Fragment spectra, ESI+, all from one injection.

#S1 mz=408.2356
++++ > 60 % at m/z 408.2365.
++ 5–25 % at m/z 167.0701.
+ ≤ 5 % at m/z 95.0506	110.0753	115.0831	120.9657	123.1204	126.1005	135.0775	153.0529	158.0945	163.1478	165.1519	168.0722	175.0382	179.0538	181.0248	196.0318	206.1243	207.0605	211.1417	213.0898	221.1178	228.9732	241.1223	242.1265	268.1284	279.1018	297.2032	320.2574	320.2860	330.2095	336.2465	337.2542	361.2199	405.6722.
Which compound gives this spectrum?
C20H35NNaO6+; most likely C20H35NO6 as [M+Na]+. No structure assigned. This ion alone may not settle the call. Estimated probability 0.74. Retention time: 9.4 min.

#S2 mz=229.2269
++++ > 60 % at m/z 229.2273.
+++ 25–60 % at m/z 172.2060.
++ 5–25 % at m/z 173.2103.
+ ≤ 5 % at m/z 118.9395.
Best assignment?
Candidate ion formulas, none certain: C13H29N2O+ 0.10. By mass alone: 172.2060 C11H26N+. Retention time: 9.7 min.

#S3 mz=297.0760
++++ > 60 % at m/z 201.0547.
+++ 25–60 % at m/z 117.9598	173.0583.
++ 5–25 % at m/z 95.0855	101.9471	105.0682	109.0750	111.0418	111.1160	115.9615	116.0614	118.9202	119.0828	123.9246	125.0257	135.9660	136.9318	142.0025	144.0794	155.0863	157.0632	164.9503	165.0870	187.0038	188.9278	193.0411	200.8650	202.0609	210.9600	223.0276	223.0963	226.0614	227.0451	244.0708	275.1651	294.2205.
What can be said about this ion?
By mass alone: 111.1160 C8H15+, 95.0855 C7H11+. Retention time: 10.0 min.

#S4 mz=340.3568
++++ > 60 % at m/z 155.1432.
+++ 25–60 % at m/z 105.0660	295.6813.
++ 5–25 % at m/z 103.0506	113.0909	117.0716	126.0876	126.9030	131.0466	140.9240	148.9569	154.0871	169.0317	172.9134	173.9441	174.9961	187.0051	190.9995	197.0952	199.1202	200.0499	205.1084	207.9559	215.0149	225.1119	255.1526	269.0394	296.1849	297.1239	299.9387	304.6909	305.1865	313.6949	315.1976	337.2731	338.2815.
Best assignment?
Ion formula probably C22H46NO+. This scan alone may not settle the call. Some main peaks are unassigned, so the spectrum may be mixed. Retention time: 10.1 min.

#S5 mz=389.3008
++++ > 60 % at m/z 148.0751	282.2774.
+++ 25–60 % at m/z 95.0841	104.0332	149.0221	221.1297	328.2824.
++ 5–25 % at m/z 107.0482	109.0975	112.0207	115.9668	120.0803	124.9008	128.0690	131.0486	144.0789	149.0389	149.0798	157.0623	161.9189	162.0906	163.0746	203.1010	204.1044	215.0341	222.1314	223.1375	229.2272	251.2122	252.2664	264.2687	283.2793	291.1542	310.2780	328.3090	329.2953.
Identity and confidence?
By mass alone: 104.0332 C3H6NO3+. Retention time: 9.8 min.

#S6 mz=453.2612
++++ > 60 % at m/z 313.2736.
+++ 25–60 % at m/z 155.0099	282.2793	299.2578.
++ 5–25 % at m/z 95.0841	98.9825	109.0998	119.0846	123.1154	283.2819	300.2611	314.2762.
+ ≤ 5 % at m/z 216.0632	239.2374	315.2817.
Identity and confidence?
C21H42O8P+; most likely C21H41O8P as [M+H]+. No structure assigned. Class: Glycerophospholipids. This scan alone may not settle the call. Estimated probability 0.74. Retention time: 10.6 min.

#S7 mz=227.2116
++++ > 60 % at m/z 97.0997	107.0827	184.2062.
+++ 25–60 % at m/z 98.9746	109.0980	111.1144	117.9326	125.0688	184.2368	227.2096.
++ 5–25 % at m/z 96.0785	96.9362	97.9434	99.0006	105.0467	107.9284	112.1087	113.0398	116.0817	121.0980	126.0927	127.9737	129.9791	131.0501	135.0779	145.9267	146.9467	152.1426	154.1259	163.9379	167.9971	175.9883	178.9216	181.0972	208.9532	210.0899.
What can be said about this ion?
Losses from the precursor: HNCO to 184.2062. By mass alone: 111.1144 C8H15+, 97.0997 C7H13+. Retention time: 9.5 min.

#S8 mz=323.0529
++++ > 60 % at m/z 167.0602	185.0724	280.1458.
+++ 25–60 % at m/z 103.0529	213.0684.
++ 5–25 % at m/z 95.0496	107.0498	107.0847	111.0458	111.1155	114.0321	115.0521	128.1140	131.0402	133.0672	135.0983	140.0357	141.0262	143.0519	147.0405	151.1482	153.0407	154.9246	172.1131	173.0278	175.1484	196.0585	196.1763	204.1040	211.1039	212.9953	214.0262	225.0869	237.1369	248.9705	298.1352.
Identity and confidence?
By mass alone: 111.1155 C8H15+. Retention time: 9.2 min.

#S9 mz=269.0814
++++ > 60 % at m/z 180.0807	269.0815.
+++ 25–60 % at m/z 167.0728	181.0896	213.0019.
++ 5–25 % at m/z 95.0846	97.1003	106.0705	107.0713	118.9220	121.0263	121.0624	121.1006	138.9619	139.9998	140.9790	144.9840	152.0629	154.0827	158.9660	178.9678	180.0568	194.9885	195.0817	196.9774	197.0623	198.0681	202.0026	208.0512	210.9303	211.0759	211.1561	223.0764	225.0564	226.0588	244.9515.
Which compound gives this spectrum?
The ion is C16H13O4+. This scan alone may not settle the call. Some main peaks are unassigned, so the spectrum may be mixed. Retention time: 10.6 min.

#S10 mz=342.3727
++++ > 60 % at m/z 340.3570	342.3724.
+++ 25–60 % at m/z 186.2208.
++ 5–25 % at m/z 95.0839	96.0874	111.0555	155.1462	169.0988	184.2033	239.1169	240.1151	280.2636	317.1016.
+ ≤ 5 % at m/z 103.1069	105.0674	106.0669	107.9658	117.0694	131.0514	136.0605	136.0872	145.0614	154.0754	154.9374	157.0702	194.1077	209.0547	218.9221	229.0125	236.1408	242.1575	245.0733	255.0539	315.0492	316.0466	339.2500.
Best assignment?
Ion formula probably C22H48NO+. This scan alone may not settle the call. Retention time: 9.3 min.

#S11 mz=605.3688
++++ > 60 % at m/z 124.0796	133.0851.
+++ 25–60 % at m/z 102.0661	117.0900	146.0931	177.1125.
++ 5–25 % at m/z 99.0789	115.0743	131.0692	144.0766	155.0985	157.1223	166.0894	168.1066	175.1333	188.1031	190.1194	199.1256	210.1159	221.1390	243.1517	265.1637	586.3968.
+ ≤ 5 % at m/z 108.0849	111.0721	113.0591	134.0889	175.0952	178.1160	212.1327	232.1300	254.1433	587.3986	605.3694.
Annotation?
Ion formula probably C27H57O14+. Estimated probability 0.68. Retention time: 10.3 min.
Ranked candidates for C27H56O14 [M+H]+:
- COCCOCCOCCOCCOCCOCCOCCOCCOCCOCCOCCOCCOCCO (0.39)
- none of these (0.61)

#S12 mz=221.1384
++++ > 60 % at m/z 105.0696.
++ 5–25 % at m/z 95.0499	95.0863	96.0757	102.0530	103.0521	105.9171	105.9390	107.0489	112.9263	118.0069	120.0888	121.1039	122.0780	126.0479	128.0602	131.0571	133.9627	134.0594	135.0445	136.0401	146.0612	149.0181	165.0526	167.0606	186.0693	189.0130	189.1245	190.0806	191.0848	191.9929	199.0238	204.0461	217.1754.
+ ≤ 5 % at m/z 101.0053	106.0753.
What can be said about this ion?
Candidate ion formulas, none certain: C10H21O5+ 0.12. By mass alone: 95.0863 C7H11+. Retention time: 10.5 min.

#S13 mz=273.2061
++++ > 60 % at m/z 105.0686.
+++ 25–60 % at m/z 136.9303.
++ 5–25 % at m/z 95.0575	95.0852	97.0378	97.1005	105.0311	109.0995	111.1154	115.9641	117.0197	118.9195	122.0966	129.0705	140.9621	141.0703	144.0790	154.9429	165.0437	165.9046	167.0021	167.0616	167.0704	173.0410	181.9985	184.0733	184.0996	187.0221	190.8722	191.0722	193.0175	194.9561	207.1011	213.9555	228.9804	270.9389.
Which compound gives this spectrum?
C15H29O4+; most likely C15H28O4 as [M+H]+. No structure assigned. This scan alone may not settle the call. Estimated probability 0.72. Retention time: 9.5 min.

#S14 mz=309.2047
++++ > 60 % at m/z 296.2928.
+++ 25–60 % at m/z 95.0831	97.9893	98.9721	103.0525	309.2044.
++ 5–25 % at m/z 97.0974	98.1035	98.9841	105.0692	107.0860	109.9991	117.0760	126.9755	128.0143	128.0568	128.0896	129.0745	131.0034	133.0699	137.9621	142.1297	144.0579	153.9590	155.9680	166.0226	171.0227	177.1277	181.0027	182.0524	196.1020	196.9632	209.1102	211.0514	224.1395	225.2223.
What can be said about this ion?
By mass alone: 107.0860 C8H11+. Retention time: 9.4 min.

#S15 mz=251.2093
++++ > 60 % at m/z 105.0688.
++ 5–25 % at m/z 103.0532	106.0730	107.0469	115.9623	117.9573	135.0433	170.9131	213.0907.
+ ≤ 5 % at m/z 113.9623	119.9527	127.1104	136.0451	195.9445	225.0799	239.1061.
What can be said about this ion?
C13H28N2NaO+; most likely C13H28N2O as [M+Na]+. No structure assigned. This ion alone may not settle the call. Estimated probability 0.82. Retention time: 9.8 min.

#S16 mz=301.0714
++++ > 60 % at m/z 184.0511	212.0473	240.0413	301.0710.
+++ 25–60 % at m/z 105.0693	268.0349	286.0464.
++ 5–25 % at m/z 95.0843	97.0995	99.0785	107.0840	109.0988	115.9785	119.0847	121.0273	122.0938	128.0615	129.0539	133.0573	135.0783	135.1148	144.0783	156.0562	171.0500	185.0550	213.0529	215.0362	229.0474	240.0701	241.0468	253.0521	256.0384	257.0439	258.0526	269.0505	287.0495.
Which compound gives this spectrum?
Ion formula probably C16H13O6+. Class: Anthracenes. Estimated probability 0.68. Retention time: 9.2 min.

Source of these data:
Sample origin: Photorhabdus or Xenorhabdus
Mass spectrometer: impact
Preparation in this study: Bacterial cultures grown in two media, extracted with methanol, analysed by LC-MS/MS on a Bruker impact qTOF.
Study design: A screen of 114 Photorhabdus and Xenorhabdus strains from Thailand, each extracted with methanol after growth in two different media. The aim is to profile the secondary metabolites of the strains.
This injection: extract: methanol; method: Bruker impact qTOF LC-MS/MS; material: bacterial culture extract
Data set: PhotoXeno Thai screen
Keywords: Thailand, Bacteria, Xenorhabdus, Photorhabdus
